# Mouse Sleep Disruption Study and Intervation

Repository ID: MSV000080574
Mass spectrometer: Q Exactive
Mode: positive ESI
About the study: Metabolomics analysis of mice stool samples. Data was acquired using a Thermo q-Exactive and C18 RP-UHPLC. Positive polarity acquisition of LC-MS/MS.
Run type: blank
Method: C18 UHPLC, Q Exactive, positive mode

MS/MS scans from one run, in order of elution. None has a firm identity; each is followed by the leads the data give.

{"id": "S1", "precursor": 261.1841, "z": "1+", "rtSeconds": 3, "mass": [261.185,219.174,205.123,187.112,163.113,149.022,116.053,88.021], "relInt": [10000,334,1240,219,142,169,332,223], "ann": ["C17H25O2+ precursor","C15H23O+ loss of C2H2O","C13H17O2+ loss of C4H8","C13H15O+ loss of C4H10O","","","",""]}
Interpretation: Likely formula C17H24O2 ([M+H]+, ion C17H25O2+). This scan alone may not settle the call. (p = 0.72)

{"id": "S2", "precursor": 235.1688, "z": "1+", "rtSeconds": 4, "mass": [235.169,193.010,179.107,138.055,91.929,88.021,87.046], "relInt": [10000,204,2190,295,193,1163,178], "ann": ["C15H23O2+ precursor","","C11H15O2+ loss of C4H8","","","",""]}
Interpretation: [M+H]+ of C15H22O2; best candidate, uncertain: 3,5-Ditert-butyl-4-hydroxybenzaldehyde, CC(C)(C)c1cc(C=O)cc(C(C)(C)C)c1O. (p = 0.62).
Possible structures for C15H22O2 [M+H]+ (probability): 3,5-Ditert-butyl-4-hydroxybenzaldehyde, CC(C)(C)c1cc(C=O)cc(C(C)(C)C)c1O: 0.62; other: 0.38

{"id": "S3", "precursor": 199.1808, "z": "1+", "rtSeconds": 4, "mass": [199.180,100.076,83.086,81.070], "relInt": [10000,6548,1738,471], "ann": ["C11H23N2O+ precursor","C5H10NO+ loss of C6H13N","C6H11+ loss of C5H12N2O","C6H9+ loss of C5H14N2O"]}
Interpretation: Tentative composition C11H23N2O+. (p = 0.64)

{"id": "S4", "precursor": 187.1259, "z": "1+", "rtSeconds": 4, "mass": [187.126,142.068,126.055,88.022,85.029,84.045,83.086], "relInt": [5430,469,605,10000,1144,498,2278], "ann": ["C9H19N2S+ precursor","C7H12NS+ loss of C2H7N","","C3H6NS+ loss of C6H13N","","","C6H11+ from *C1CCCCC1"]}
Interpretation: [M+H]+ of C9H18N2S, probably 3-cyclohexyl-1,1-dimethylthiourea, CN(C)C(=S)NC1CCCCC1. (p = 0.75).
Possible structures for C9H18N2S [M+H]+ (probability): 3-cyclohexyl-1,1-dimethylthiourea, CN(C)C(=S)NC1CCCCC1: 0.75; other: 0.25

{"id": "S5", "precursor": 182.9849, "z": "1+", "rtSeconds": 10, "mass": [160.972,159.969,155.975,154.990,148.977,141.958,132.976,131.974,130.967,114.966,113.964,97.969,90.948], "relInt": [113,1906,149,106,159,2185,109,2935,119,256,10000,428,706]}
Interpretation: Likely inorganic or metal-containing ion. (p = 0.80)

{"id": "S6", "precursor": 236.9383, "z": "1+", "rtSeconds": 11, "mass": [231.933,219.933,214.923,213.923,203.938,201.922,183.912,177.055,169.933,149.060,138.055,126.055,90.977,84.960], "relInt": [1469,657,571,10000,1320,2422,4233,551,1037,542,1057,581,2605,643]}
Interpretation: Likely inorganic or metal-containing ion. (p = 0.80)

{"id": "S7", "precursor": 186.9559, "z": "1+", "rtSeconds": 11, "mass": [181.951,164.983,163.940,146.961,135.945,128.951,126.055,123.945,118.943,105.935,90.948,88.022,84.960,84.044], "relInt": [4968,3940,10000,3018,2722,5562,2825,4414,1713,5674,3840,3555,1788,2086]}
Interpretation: Likely inorganic or metal-containing ion. (p = 0.80)

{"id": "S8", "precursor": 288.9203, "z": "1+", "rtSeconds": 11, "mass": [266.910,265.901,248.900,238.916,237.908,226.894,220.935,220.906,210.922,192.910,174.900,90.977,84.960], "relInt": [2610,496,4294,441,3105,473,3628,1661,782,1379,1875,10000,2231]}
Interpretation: Likely inorganic or metal-containing ion. (p = 0.80)

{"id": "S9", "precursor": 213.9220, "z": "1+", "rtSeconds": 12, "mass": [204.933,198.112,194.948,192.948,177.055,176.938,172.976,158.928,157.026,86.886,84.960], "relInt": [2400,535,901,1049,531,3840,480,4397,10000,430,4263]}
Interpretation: Likely inorganic or metal-containing ion. (p = 0.80)

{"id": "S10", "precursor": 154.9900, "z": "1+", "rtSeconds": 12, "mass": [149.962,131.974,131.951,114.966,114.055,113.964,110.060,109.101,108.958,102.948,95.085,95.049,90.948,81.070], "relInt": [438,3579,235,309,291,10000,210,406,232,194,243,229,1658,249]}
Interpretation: Likely inorganic or metal-containing ion. (p = 0.80)

{"id": "S11", "precursor": 222.1123, "z": "1+", "rtSeconds": 13, "mass": [222.112,199.996,179.125,178.122,176.981,163.039,153.980,135.044,120.052,119.049,118.041,91.054,90.977,84.960], "relInt": [10000,617,551,4380,535,2130,171,1080,286,4417,206,1609,1256,170], "ann": ["C12H16NO3+ precursor","","","C11H16NO+ loss of CO2","","C9H7O3+ loss of C3H9N","","C8H7O2+ loss of C4H9NO","","C8H7O+ loss of C4H9NO2","","C7H7+ loss of C5H9NO3","",""]}
Interpretation: Tentative composition C12H16NO3+. (p = 0.69)

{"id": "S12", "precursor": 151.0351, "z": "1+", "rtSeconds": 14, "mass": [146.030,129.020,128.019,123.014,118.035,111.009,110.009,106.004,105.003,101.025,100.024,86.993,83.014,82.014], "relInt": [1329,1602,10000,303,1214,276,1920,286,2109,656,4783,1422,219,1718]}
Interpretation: Likely magnesium adduct ion: MgC5H7N2O2+. (p = 0.79)

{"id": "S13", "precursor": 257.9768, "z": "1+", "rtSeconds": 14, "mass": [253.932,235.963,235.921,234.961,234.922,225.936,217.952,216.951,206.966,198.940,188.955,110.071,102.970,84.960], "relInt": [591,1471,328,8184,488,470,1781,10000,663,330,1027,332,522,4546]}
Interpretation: Likely inorganic or metal-containing ion. (p = 0.80)

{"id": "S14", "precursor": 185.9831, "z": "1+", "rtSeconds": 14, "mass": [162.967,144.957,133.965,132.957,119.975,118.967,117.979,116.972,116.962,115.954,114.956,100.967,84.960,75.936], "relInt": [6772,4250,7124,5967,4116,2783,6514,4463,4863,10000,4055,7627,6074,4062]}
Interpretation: Likely inorganic or metal-containing ion. (p = 0.80)

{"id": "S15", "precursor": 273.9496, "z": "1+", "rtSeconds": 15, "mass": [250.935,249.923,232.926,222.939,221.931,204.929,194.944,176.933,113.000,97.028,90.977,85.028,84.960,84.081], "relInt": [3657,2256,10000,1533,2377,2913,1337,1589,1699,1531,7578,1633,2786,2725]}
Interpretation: Likely inorganic or metal-containing ion. (p = 0.80)

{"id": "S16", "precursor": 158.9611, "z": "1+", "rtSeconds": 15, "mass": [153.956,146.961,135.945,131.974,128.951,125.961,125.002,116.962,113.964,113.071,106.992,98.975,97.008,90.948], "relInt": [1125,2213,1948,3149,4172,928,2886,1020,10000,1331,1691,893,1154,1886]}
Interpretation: Likely inorganic or metal-containing ion. (p = 0.80)

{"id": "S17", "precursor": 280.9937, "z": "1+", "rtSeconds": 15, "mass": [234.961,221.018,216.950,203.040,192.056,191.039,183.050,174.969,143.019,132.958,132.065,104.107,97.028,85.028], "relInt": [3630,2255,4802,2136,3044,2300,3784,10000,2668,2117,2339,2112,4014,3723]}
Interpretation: Likely inorganic or metal-containing ion. This scan alone may not settle the call. (p = 0.71)

{"id": "S18", "precursor": 310.1128, "z": "1+", "rtSeconds": 16, "mass": [292.102,274.091,232.081,214.071,197.044,196.060,179.034,172.060,167.034,151.039,130.050,121.028,112.039,84.081], "relInt": [2507,9268,2130,2207,5635,2534,2935,2028,7603,2659,2286,10000,2448,2206], "ann": ["C11H18NO8+ loss of H2O","C11H16NO7+ loss of 2 H2O","C9H14NO6+ loss of C2H6O3","C9H12NO5+ loss of C2H8O4","C9H9O5+ loss of C2H11NO4","C9H10NO4+ loss of C2H10O5","C9H7O4+ loss of C2H13NO5","C7H10NO4+ loss of C4H10O5","C8H7O4+ loss of C3H13NO5","C8H7O3+ loss of C3H13NO6","C5H8NO3+ loss of C6H12O6","C7H5O2+ loss of C4H15NO7","C5H6NO2+ loss of C6H14O7","C5H10N+"]}
Interpretation: [M+H]+ of C11H19NO9; best candidate, uncertain: N-acetylneuraminate, CC(=O)NC1C(O)CC(O)(C(=O)O)OC1C(O)C(O)CO. (p = 0.65).
Possible structures for C11H19NO9 [M+H]+ (probability): N-acetylneuraminate, CC(=O)NC1C(O)CC(O)(C(=O)O)OC1C(O)C(O)CO: 0.65; Aceneuramic acid, CC(=O)NC(C(O)CC(=O)C(=O)O)C(O)C(O)C(O)CO: 0.06; other: 0.29

{"id": "S19", "precursor": 175.1187, "z": "1+", "rtSeconds": 16, "mass": [175.119,159.076,158.092,157.108,130.097,128.070,116.070,115.086,114.055,113.071,112.087,112.075,98.060,87.044], "relInt": [10000,6118,2537,594,2786,1897,8433,1637,1147,3647,800,812,707,601], "ann": ["C6H15N4O2+ precursor","","C6H12N3O2+ loss of NH3","C6H13N4O+ loss of H2O","C5H12N3O+ loss of CH3NO","","C5H10NO2+ from *CCCC(N)C(=O)O","C5H11N2O+ loss of CH4N2O","C5H8NO2+ loss of CH7N3","C5H9N2O+ loss of CH6N2O","C5H10N3+ loss of CH5NO2","","C5H8NO+ loss of CH7N3O","C4H7O2+ loss of C2H8N4"]}
Interpretation: [M+H]+ of C6H14N4O2, probably Arginine, NC(N)=NCCCC(N)C(=O)O. (p = 0.82).
Possible structures for C6H14N4O2 [M+H]+ (probability): Arginine, NC(N)=NCCCC(N)C(=O)O: 0.82; other: 0.18

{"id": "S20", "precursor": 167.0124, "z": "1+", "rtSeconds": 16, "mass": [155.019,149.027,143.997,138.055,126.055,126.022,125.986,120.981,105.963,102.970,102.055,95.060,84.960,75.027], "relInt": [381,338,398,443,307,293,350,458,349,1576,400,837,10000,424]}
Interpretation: Likely calcium adduct ion: CaC5H7N2O2+. (p = 0.83)

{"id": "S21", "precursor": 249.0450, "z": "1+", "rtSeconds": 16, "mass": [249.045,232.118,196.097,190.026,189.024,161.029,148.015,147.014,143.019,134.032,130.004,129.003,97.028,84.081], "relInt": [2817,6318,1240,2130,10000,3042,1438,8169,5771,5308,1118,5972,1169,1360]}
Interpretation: Neutral losses: C2H4O2 to 189.024.

{"id": "S22", "precursor": 260.0521, "z": "1+", "rtSeconds": 17, "mass": [260.052,185.039,176.033,173.020,170.033,155.029,132.102,130.097,127.039,98.984,97.028,88.039,85.028,84.081], "relInt": [10000,5752,3826,1344,2278,1526,4651,1324,1162,6899,1868,2280,2588,1033], "ann": ["C6H15NO8P+ precursor","","","C3H10O6P+ loss of C3H5NO2","","","","","C6H7O3+ loss of H8NO5P","H4O4P+ loss of C6H11NO4","C5H5O2+ loss of CH10NO6P","C3H6NO2+ loss of C3H9O6P","C4H5O2+ loss of C2H10NO6P","C5H10N+ loss of CH5O8P"]}
Interpretation: Tentative composition C6H15NO8P+. The call may need more than this one scan. (p = 0.57).
Possible structures for C6H14NO8P [M+H]+ (probability): glycero-3-phosphoserine, NC(COP(=O)(O)OCC(O)CO)C(=O)O: 0.39; other: 0.61

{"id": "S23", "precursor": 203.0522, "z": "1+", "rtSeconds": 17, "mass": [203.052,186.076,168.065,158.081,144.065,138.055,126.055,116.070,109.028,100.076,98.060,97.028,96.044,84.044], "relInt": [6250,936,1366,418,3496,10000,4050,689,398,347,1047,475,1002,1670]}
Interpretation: Tentative composition C6H12NaO6+. This scan alone may not settle the call. Some main peaks are unassigned, so the spectrum may be mixed.

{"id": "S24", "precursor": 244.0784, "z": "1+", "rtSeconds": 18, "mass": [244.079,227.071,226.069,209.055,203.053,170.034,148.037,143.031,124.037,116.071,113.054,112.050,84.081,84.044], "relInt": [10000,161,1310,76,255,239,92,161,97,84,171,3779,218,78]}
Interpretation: Ion formula C8H15NNaO6+; adduct and structure open.

{"id": "S25", "precursor": 274.0913, "z": "1+", "rtSeconds": 19, "mass": [274.091,238.071,232.928,228.098,215.053,197.044,179.034,167.034,151.039,137.046,130.050,121.028,97.028,84.081], "relInt": [3833,2035,2021,4385,2185,4019,2230,5522,2109,6011,3447,10000,3379,2074], "ann": ["C11H16NO7+ precursor","C11H12NO5+ loss of 2 H2O","","","","C9H9O5+ loss of C2H7NO2","C9H7O4+ loss of C2H9NO3","C8H7O4+ loss of C3H9NO3","C8H7O3+ loss of C3H9NO4","","C5H8NO3+ loss of C6H8O4","C7H5O2+ loss of C4H11NO5","C5H5O2+ loss of C6H11NO5","C5H10N+ loss of C6H6O7"]}
Interpretation: Tentative composition C11H16NO7+. (p = 0.84).
Possible structures for C11H17NO8 [M+H-H2O]+ (probability): 5-N-Acetyl-2-deoxy-2,3-didehydro-neuraminic acid, CC(=O)NC1C(O)C=C(C(=O)O)OC1C(O)C(O)CO: 0.47; other: 0.53

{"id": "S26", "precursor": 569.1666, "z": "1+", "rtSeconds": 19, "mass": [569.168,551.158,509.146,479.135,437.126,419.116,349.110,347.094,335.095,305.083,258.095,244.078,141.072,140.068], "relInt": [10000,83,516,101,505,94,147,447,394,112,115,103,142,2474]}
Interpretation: Tentative composition C20H34NaO17+. This scan alone may not settle the call.

{"id": "S27", "precursor": 178.1223, "z": "1+", "rtSeconds": 20, "mass": [178.122,172.952,160.097,155.974,153.956,146.961,135.945,128.951,120.052,119.049,113.963,92.058,91.054,88.022], "relInt": [10000,150,100,217,157,303,244,583,409,4636,106,107,1338,111], "ann": ["C11H16NO+ precursor","","","","","","","","","C8H7O+ from *CC(=O)c1ccccc1","","","C7H7+ loss of C4H9NO",""]}
Interpretation: [M]+ of C11H16NO, probably trimethyl(phenacyl)azanium, C[N+](C)(C)CC(=O)c1ccccc1. This scan alone may not settle the call. (p = 0.72).
Possible structures for C11H16NO [M]+ (probability): trimethyl(phenacyl)azanium, C[N+](C)(C)CC(=O)c1ccccc1: 0.72; other: 0.28

{"id": "S28", "precursor": 236.1116, "z": "1+", "rtSeconds": 22, "mass": [213.922,204.086,189.956,186.076,183.912,179.106,177.054,168.065,144.065,138.055,126.055,98.060,96.044,84.044], "relInt": [2637,2849,1344,3098,1038,1224,1504,1935,5176,6616,10000,1755,1099,3438], "ann": ["","C8H14NO5+ loss of CH4O","","C8H12NO4+ loss of CH6O2","","","","C8H10NO3+ loss of CH8O3","C6H10NO3+ loss of C3H8O3","C7H8NO2+ loss of C2H10O4","C6H8NO2+ loss of C3H10O4","C5H8NO+ loss of C4H10O5","C5H6NO+ loss of C4H12O5","C4H6NO+ loss of C5H12O5"]}
Interpretation: [M+H]+ of C9H17NO6; probably Methyl 2-acetamido-2-deoxy-glucopyranoside, COC1OC(CO)C(O)C(O)C1NC(C)=O or a near isomer. Likely class: Organooxygen compounds. (p = 0.80).
Possible structures for C9H17NO6 [M+H]+ (probability): Methyl 2-acetamido-2-deoxy-glucopyranoside, COC1OC(CO)C(O)C(O)C1NC(C)=O: 0.28; COC1OC(CO)C(O)C(NC(C)=O)C1O: 0.04; COC1OC(C(O)CO)C(O)C1NC(C)=O: 0.03; other: 0.65

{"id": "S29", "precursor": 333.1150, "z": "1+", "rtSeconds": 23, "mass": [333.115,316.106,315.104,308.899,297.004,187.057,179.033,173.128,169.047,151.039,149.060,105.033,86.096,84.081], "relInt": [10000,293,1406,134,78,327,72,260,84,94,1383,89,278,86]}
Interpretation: Neutral losses: H2O to 315.104, C6H10O4 to 187.057.
